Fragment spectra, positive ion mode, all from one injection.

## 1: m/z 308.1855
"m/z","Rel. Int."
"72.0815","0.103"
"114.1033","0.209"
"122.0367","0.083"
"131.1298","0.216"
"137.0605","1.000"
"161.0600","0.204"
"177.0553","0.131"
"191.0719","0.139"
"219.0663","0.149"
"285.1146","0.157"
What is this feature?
Low-mass fragments fit 131.1298 C5H15N4+, 72.0815 C4H10N+. Tentative formulas, best first: C17H26NO4+ (score 0.38, explains 44%). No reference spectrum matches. Eluted at 2.9 min.

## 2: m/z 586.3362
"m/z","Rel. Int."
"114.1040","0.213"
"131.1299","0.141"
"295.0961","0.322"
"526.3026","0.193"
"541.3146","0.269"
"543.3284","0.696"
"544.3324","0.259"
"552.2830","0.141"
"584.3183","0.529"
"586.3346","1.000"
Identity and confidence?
Mass differences fit CH3NO to 541.3146. Low-mass fragments fit 131.1299 C5H15N4+. Formula: undetermined. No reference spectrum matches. Eluted at 3.2 min.

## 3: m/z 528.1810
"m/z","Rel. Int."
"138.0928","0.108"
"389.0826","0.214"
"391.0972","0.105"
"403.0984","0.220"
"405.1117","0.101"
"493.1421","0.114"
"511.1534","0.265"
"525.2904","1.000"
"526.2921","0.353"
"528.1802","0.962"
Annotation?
Ion formula probably C29H27ClN5O3+. A better scan would help confirm this. Eluted at 3.2 min.

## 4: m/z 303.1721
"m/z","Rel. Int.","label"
"110.0737","0.099",""
"111.0762","0.063",""
"120.0833","0.064",""
"121.0895","0.113","C8H11N+•"
"124.0778","0.090",""
"138.0920","0.144","C8H12NO+"
"180.1037","1.000","C10H14NO2+"
"181.1082","0.098",""
"191.1042","0.267",""
"263.1209","0.065",""
Identity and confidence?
Ion formula probably C17H23N2O3+. A better scan would help confirm this. Eluted at 3.2 min.

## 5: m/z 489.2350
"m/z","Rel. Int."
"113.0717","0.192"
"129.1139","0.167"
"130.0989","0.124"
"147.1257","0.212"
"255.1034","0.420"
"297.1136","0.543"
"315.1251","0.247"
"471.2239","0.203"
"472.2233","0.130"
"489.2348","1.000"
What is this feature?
Mass differences fit H2O to 471.2239. Low-mass fragments fit 147.1257 C5H15N4O+, 129.1139 C5H13N4+, 113.0717 C5H9N2O+. Tentative formulas, best first: C24H33N4O7+ (score 0.26, explains 92%). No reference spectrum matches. Eluted at 3.2 min.

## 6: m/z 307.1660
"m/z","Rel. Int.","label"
"120.0820","0.081","C8H10N+"
"121.0896","0.089",""
"126.0913","0.044","C7H12NO+"
"136.0760","0.055","C8H10NO+"
"136.1114","0.034",""
"138.0928","0.226","C8H12NO+"
"164.0719","0.089","C9H10NO2+"
"180.1026","1.000","C10H14NO2+"
"181.1069","0.113",""
Best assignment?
Composition C16H23N2O4+; not identified further. A better scan would help confirm this. Eluted at 3.3 min.

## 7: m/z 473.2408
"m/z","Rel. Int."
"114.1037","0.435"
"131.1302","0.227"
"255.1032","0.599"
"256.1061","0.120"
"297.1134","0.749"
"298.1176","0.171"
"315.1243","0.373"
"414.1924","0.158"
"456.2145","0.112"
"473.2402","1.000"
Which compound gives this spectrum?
Mass differences fit NH3 to 456.2145. Tentative formulas, best first: C24H33N4O6+ (score 0.76, explains 91%). Top candidate: [M+H]+ of C24H32N4O6. Assuming C24H33N4O6+: main product ions: 456.2145 C24H30N3O6+, 414.1924 C23H28NO6+, 315.1243 C18H19O5+, 297.1134 C18H17O4+, 255.1032 C16H15O3+, 131.1302 C5H15N4+, 114.1037 C5H12N3+. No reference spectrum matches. Eluted at 3.4 min.

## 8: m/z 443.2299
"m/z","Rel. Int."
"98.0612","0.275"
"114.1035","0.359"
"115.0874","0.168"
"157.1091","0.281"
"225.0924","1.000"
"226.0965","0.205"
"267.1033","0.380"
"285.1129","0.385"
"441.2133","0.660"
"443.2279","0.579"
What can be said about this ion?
Tentative formulas, best first: C23H31N4O5+ (score 0.55, explains 94%). Top candidate: [M+H]+ of C23H30N4O5. Assuming C23H31N4O5+: peaks explained: 285.1129 C17H17O4+, 267.1033 C17H15O3+, 225.0924 C15H13O2+, 157.1091 C6H13N4O+, 115.0874 C5H11N2O+, 114.1035 C5H12N3+, 98.0612 C5H8NO+. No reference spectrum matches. Eluted at 3.4 min.

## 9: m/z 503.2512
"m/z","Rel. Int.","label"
"114.1034","0.363","C5H12N3+"
"131.1303","0.175","C5H15N4+"
"137.0611","0.182","C8H9O2+"
"285.1139","0.257","C17H17O4+"
"327.1242","0.521","C19H19O5+"
"328.1285","0.102",""
"345.1346","0.290","C19H21O6+"
"355.1203","0.146","C20H19O6+"
"444.2032","0.130","C24H30NO7+ (loss of CH5N3)"
"503.2508","1.000","C25H35N4O7+ (precursor)"
Identity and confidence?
C25H35N4O7+; most likely C25H34N4O7 as [M+H]+. No structure assigned. Eluted at 3.4 min.

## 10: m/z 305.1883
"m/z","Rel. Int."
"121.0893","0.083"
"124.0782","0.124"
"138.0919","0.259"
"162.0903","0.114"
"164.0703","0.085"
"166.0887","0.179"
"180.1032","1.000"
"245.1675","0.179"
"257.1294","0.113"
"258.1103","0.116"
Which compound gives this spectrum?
Mass differences fit C2H4O2 to 245.1675. Formula: undetermined. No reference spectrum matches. Eluted at 3.6 min.

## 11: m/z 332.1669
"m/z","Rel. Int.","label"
"109.0453","0.102","C7H6F+"
"123.0611","0.152","C8H8F+"
"135.0614","0.182","C9H8F+"
"153.0558","0.207","C8H9O3+"
"161.0776","0.095","C11H10F+"
"163.0918","0.223","C11H12F+"
"178.1024","0.138",""
"192.1197","0.638","C12H15FN+"
"193.1228","0.088",""
"332.1669","1.000","C19H23FNO3+ (precursor)"
Best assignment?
Tentatively COc1cc(OCC2CNCCC2c2ccc(F)cc2)ccc1O (C19H22FNO3, [M+H]+). Eluted at 3.7 min.
Structure candidates for C19H22FNO3 [M+H]+, most likely first: 0.60 COc1cc(OCC2CNCCC2c2ccc(F)cc2)ccc1O | 0.13 COc1ccc(OCC2CNCCC2c2ccc(F)cc2)cc1O | 0.27 something else

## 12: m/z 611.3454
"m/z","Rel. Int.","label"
"180.1029","0.312","C10H14NO2+"
"301.1450","0.348",""
"343.1653","0.517",""
"344.1722","0.972","C16H26NO7+"
"345.1825","1.000","C19H25N2O4+"
"468.2495","0.282","C26H34N3O5+"
"470.2666","0.987","C26H36N3O5+"
"471.2698","0.514","C30H35N2O3+"
"486.2613","0.865","C26H36N3O6+"
"609.3270","0.723",""
What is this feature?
C33H47N4O7+; most likely C33H46N4O7 as [M+H]+. No structure assigned. A better scan would help confirm this. Eluted at 3.8 min.

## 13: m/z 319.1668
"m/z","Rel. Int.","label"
"134.0606","0.168","C8H8NO+"
"138.0905","0.100",""
"148.0773","1.000","C9H10NO+"
"149.0794","0.128",""
"166.0879","0.648","C9H12NO2+"
"176.0715","0.152","C10H10NO2+"
"194.0826","0.552","C10H12NO3+"
"216.1053","0.156",""
"230.1184","0.104","C14H16NO2+ (loss of C3H7NO2)"
"258.1133","0.276","C15H16NO3+ (loss of C2H7NO)"
Identity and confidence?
C17H23N2O4+; most likely C17H22N2O4 as [M+H]+. No structure assigned. A better scan would help confirm this. Eluted at 3.8 min.

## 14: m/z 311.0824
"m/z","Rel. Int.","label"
"92.0509","0.226","C6H6N+"
"108.0456","0.395","C6H6NO+"
"154.0625","0.141","C6H8N3O2+"
"156.0123","0.417","C6H6NO2S+"
"156.0777","1.000","C6H10N3O2+"
"157.0789","0.077",""
"173.0585","0.116","C9H7N3O+•"
"218.0238","0.061","C6H8N3O4S+ (loss of C6H7N)"
"245.1045","0.112","C12H13N4O2+ (loss of H2O2S)"
"311.0819","0.179","C12H15N4O4S+ (precursor)"
Identity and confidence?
[M+H]+ of C12H14N4O4S, probably Sulfadimethoxine, COc1cc(NS(=O)(=O)c2ccc(N)cc2)nc(OC)n1. Eluted at 3.8 min.
Structure candidates for C12H14N4O4S [M+H]+, most likely first: 0.79 Sulfadimethoxine, COc1cc(NS(=O)(=O)c2ccc(N)cc2)nc(OC)n1 | 0.09 sulphamoprine, COc1cc(OC)nc(NS(=O)(=O)c2ccc(N)cc2)n1 | 0.05 Sulfadoxine, COc1ncnc(NS(=O)(=O)c2ccc(N)cc2)c1OC | 0.07 something else

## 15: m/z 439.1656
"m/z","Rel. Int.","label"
"180.0822","0.083","C13H10N+"
"180.0996","0.051",""
"192.0815","0.129","C14H10N+"
"206.0853","0.065",""
"207.0927","1.000","C14H11N2+"
"208.0966","0.168",""
"235.0983","0.076",""
Which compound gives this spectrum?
[M+H]+ of C22H23ClN6O2; a weak lead is CC(O)CCc1nc(Cl)c(CO)n1Cc1ccc(-c2ccccc2-c2nn[nH]n2)cc1 or something close to it. Eluted at 3.9 min.
Structure candidates for C22H23ClN6O2 [M+H]+, most likely first: 0.41 CC(O)CCc1nc(Cl)c(CO)n1Cc1ccc(-c2ccccc2-c2nn[nH]n2)cc1 | 0.06 CCCC(O)c1nc(Cl)c(CO)n1Cc1ccc(-c2ccccc2-c2nn[nH]n2)cc1 | 0.53 something else

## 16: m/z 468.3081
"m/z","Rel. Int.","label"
"110.0725","0.410","C5H8N3+"
"156.0782","0.430","C6H10N3O2+"
"168.0660","0.063","C8H10NO3+"
"180.1030","0.730","C10H14NO2+"
"303.1712","0.130",""
"347.1622","0.115",""
"422.3009","0.278",""
"423.3042","0.079",""
"424.3150","0.061",""
"468.3076","1.000","C24H42N3O6+ (precursor)"
Which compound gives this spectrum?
Ion formula probably C24H42N3O6+. Eluted at 4.0 min.

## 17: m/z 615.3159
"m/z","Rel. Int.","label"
"202.0853","0.196","C10H13NNaO2+"
"325.1534","0.176",""
"365.1489","0.393",""
"366.1562","0.351",""
"367.1628","0.133",""
"490.2326","0.408","C26H33N3NaO5+"
"491.2381","0.388","C32H31N2O3+"
"492.2458","0.281","C32H32N2O3+•"
"613.2985","0.156",""
"615.3159","1.000","C33H44N4NaO6+ (precursor)"
Identity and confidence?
Tentatively Urobilinogen, CCC1=C(C)C(Cc2[nH]c(Cc3[nH]c(CC4NC(=O)C(C)=C4CC)c(C)c3CCC(=O)O)c(CCC(=O)O)c2C)NC1=O (C33H44N4O6, [M+Na]+). Eluted at 4.1 min.
Structure candidates for C33H44N4O6 [M+Na]+, most likely first: 0.61 Urobilinogen, CCC1=C(C)C(Cc2[nH]c(Cc3[nH]c(CC4NC(=O)C(C)=C4CC)c(C)c3CCC(=O)O)c(CCC(=O)O)c2C)NC1=O | 0.05 CCC1=C(C)C(Cc2[nH]c(Cc3[nH]c(CC4NC(=O)C(CC)=C4C)c(C)c3CCC(=O)O)c(CCC(=O)O)c2C)NC1=O | 0.34 something else

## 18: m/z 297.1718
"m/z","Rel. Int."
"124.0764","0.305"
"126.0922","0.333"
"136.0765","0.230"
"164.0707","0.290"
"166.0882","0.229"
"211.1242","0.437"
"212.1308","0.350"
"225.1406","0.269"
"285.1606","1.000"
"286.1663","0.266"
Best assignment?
Formula: undetermined. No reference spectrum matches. Eluted at 4.1 min.

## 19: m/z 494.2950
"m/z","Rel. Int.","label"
"180.1020","0.043","C10H14NO2+"
"396.3270","0.442","C27H42NO+ (loss of H2O4S)"
"397.3297","0.146",""
"398.3387","0.037",""
"414.3376","1.000","C27H44NO2+ (loss of SO3)"
"415.3406","0.282",""
"416.3427","0.052",""
"494.2950","0.124",""
Identity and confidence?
C27H44NO5S+; most likely C27H43NO5S as [M+H]+. No structure assigned. Eluted at 4.2 min.

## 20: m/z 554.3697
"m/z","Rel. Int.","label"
"72.0455","0.070","C3H6NO+"
"96.0458","0.098","C5H6NO+"
"98.0609","0.060","C5H8NO+"
"126.0564","0.171","C6H8NO2+"
"144.0672","0.224","C6H10NO3+"
"162.0771","1.000","C6H12NO4+"
"163.0814","0.076",""
"180.1037","0.102","C10H14NO2+"
"357.2790","0.082","C24H37O2+"
"358.2875","0.043",""
What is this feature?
C30H52NO8+; most likely C30H51NO8 as [M+H]+. No structure assigned. Eluted at 4.3 min.

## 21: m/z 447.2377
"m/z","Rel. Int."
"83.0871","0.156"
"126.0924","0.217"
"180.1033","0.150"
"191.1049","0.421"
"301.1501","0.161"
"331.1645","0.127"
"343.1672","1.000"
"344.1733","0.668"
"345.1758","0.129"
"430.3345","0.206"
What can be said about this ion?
Composition C23H36NaO7+; not identified further. A better scan would help confirm this. Eluted at 4.3 min.

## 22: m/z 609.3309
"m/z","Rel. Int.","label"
"124.0767","0.041","C7H10NO+"
"180.1029","1.000","C10H14NO2+"
"181.1059","0.107",""
"182.0831","0.063","C9H12NO3+"
"287.1396","0.041","C16H19N2O3+"
"301.1539","0.066",""
"303.1711","0.535","C17H23N2O3+"
"304.1756","0.070",""
"484.2467","0.044","C26H34N3O6+"
"484.2823","0.050","C27H38N3O5+"
Annotation?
C33H45N4O7+; most likely C33H44N4O7 as [M+H]+. No structure assigned. Eluted at 4.4 min.
Structure candidates for C33H44N4O7 [M+H]+, most likely first: 0.30 CCC1=C(C)C(Cc2[nH]c(Cc3[nH]c(CC4NC(=O)C(C)=C4CCO)c(C)c3CCC(=O)O)c(CCC(=O)O)c2C)NC1=O | 0.04 CC=C1C(=O)NC(Cc2[nH]c(Cc3[nH]c(=CC4NC(=O)C(C)C4CC)c(=CO)c3CCC(=O)O)c(CCC(=O)O)c2C)C1C | 0.04 CCC1C(=O)NC(Cc2[nH]c(Cc3[nH]c(C=C4NC(=O)C(C)C4CC)c(C)c3CCC(=O)O)c(CCC(=O)O)c2C)C1=CO | 0.62 something else

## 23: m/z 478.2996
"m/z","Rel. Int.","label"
"180.1047","0.033",""
"184.0757","0.032",""
"345.2193","0.035",""
"380.3323","1.000","C27H42N+ (loss of H2O4S)"
"381.3359","0.357",""
"382.3444","0.065",""
"398.3431","0.383","C27H44NO+ (loss of SO3)"
"399.3468","0.088",""
"478.2991","0.349","C27H44NO4S+ (precursor)"
Best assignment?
Ion formula probably C27H44NO4S+. Eluted at 4.4 min.

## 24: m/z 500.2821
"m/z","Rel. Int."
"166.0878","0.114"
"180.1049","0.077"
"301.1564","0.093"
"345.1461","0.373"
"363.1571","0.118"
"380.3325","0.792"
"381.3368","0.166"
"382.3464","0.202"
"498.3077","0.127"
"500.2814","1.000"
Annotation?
Ion formula probably C27H43NNaO4S+. A better scan would help confirm this. Eluted at 4.4 min.

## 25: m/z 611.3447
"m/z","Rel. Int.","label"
"124.0771","0.037",""
"180.1032","1.000","C10H14NO2+"
"181.1071","0.113",""
"182.0821","0.033",""
"303.1713","0.275","C17H23N2O3+"
"304.1743","0.059",""
"305.1857","0.052",""
"484.2477","0.043","C26H34N3O6+"
Best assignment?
C33H47N4O7+; most likely C33H46N4O7 as [M+H]+. No structure assigned. Eluted at 4.5 min.

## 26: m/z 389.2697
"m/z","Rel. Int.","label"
"135.1179","0.242","C10H15+"
"145.1014","0.333","C11H13+"
"147.1182","0.324","C11H15+"
"159.1176","0.308","C12H15+"
"161.1341","0.312","C12H17+"
"213.1645","0.268","C16H21+"
"335.2379","0.312","C24H31O+ (loss of 3 H2O)"
"353.2475","0.482","C24H33O2+ (loss of 2 H2O)"
"355.2633","1.000",""
"371.2581","0.250","C24H35O3+ (loss of H2O)"
Identity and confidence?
Composition C24H37O4+; not identified further. Eluted at 4.6 min.

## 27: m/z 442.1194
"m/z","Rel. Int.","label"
"126.0931","0.031",""
"166.0889","0.040","C6H13FNO3+"
"180.1042","0.029",""
"271.0726","0.157",""
"299.0666","0.863",""
"300.0697","0.155",""
"301.0695","0.046",""
"317.0760","0.059",""
"343.1657","0.050",""
"442.1203","1.000","C20H19F2N3NaO5+ (precursor)"
Best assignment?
[M+Na]+ of C20H19F2N3O5, probably Dolutegravir, CC1CCOC2Cn3cc(C(=O)NCc4ccc(F)cc4F)c(=O)c(O)c3C(=O)N12. Eluted at 4.6 min.
Structure candidates for C20H19F2N3O5 [M+Na]+, most likely first: 0.85 Dolutegravir, CC1CCOC2Cn3cc(C(=O)NCc4ccc(F)cc4F)c(=O)c(O)c3C(=O)N12 | 0.15 something else

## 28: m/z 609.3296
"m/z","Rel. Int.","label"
"148.0770","0.313","C9H10NO+"
"150.0924","0.256","C9H12NO+"
"166.0874","1.000","C9H12NO2+"
"167.0901","0.097",""
"168.1033","0.836","C9H14NO2+"
"180.1037","0.149","C10H14NO2+"
"273.1618","0.175","C16H21N2O2+"
"275.1766","0.322","C16H23N2O2+"
"291.1706","0.238","C16H23N2O3+"
"293.1870","0.609","C16H25N2O3+"
Identity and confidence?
C33H45N4O7+; most likely C33H44N4O7 as [M+H]+. No structure assigned. Class: Tetrapyrroles and derivatives. Eluted at 4.7 min.
Structure candidates for C33H44N4O7 [M+H]+, most likely first: 0.10 CCC1=C(C)C(Cc2[nH]c(Cc3[nH]c(CC4NC(=O)C(C)=C4CCO)c(C)c3CCC(=O)O)c(CCC(=O)O)c2C)NC1=O | 0.90 something else

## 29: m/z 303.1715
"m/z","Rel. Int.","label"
"124.0762","0.071","C7H10NO+"
"148.0762","0.087","C9H10NO+"
"166.0878","0.083","C9H12NO2+"
"215.1196","0.148","C13H15N2O+ (loss of C4H8O2)"
"228.1264","0.074",""
"229.1330","0.083",""
"230.1435","0.112","C14H18N2O+•"
"243.1500","1.000","C15H19N2O+ (loss of C2H4O2)"
"244.1524","0.130",""
"303.1718","0.308","C17H23N2O3+ (precursor)"
What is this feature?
[M+H]+ of C17H22N2O3; a weak lead is CCC1=C(C)C(=O)NC1=Cc1[nH]c(C)c(CCC(=O)O)c1C or something close to it. Eluted at 4.7 min.
Structure candidates for C17H22N2O3 [M+H]+, most likely first: 0.20 CCC1=C(C)C(=O)NC1=Cc1[nH]c(C)c(CCC(=O)O)c1C | 0.04 CCC1=C(CC)C(=Cc2[nH]cc(CCC(=O)O)c2C)NC1=O | 0.03 CCC1=C(C)C(=O)NC1=Cc1cc(C)c(CCCC(=O)O)[nH]1 | 0.73 something else

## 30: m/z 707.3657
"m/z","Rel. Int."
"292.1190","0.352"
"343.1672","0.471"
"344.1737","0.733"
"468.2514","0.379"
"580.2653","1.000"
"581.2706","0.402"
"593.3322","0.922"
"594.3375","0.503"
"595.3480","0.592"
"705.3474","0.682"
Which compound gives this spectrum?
Formula: undetermined. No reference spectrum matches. Eluted at 4.8 min.

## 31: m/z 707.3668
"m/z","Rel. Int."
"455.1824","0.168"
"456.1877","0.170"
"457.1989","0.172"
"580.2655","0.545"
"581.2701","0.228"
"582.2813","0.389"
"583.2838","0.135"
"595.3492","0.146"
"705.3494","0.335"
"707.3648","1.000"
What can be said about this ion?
Tentative formulas, best first: C38H51N4O9+ (score 0.11, explains 100%). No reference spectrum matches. Eluted at 4.8 min.

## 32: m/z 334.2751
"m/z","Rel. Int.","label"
"69.0734","0.008",""
"80.0504","0.207","C5H6N+"
"81.0541","0.011",""
"81.0716","0.006",""
"83.0865","0.015","C6H11+"
"95.0851","0.007",""
"97.1024","0.010","C7H13+"
"111.0805","0.008",""
"334.2750","1.000","C21H36NO2+ (precursor)"
Annotation?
Likely 16-pyridin-1-ium-1-ylhexadecanoic acid, O=C(O)CCCCCCCCCCCCCCC[n+]1ccccc1 or a close isomer (C21H36NO2, [M]+). Eluted at 5.1 min.
Structure candidates for C21H36NO2 [M]+, most likely first: 0.72 16-pyridin-1-ium-1-ylhexadecanoic acid, O=C(O)CCCCCCCCCCCCCCC[n+]1ccccc1 | 0.28 something else

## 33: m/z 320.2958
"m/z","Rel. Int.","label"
"69.0699","0.010","C5H9+"
"80.0506","0.165","C5H6N+"
"81.0501","0.008",""
"83.0869","0.022","C6H11+"
"159.1168","0.007",""
"256.2590","0.007",""
"301.1530","0.007",""
"320.2955","1.000","C21H38NO+ (precursor)"
Which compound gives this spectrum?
C21H38NO+; most likely C21H38NO as [M]+. No structure assigned. Eluted at 5.2 min.
Structure candidates for C21H38NO [M]+, most likely first: 0.16 16-pyridin-1-ium-1-ylhexadecan-1-ol, OCCCCCCCCCCCCCCCC[n+]1ccccc1 | 0.84 something else

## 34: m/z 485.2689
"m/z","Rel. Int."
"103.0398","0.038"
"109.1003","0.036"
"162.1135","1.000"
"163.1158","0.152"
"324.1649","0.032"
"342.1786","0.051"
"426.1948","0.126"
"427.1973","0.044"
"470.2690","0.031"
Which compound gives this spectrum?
Mass differences fit C3H9N to 426.1948. Tentative formulas, best first: C24H41N2O6S+ (score 0.09, explains 74%). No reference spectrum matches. Eluted at 5.3 min.

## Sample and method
Source: Homo sapiens
Acquired on: maXis
Preparation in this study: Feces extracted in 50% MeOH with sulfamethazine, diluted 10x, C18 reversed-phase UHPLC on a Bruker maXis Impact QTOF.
Method: C18 RP-UHPLC, Bruker maXis Impact
Treatment: no buffer
Material: feces
Clinical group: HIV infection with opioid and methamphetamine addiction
Extract: 50% methanol
Project: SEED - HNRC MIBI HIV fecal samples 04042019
